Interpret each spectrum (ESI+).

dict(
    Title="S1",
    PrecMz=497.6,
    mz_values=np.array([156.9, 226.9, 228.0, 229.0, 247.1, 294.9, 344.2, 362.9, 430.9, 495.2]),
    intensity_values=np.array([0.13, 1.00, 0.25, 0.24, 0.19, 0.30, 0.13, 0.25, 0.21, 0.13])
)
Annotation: Likely inorganic or metal-containing ion. Confidence 0.65. Eluted at 9.5 min.

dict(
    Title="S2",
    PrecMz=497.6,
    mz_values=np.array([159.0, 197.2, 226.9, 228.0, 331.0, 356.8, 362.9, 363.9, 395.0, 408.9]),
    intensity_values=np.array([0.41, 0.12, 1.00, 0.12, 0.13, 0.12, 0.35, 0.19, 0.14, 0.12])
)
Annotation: Likely inorganic or metal-containing ion. Confidence 0.65. Eluted at 9.5 min.

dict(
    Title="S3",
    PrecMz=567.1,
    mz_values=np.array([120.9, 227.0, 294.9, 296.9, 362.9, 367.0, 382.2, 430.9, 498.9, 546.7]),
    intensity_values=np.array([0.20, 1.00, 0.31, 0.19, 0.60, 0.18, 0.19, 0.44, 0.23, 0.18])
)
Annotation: Likely inorganic or metal-containing ion. Confidence 0.65. Eluted at 9.5 min.

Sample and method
Organism listed for the study: Homo sapiens
Instrument: maXis
Title: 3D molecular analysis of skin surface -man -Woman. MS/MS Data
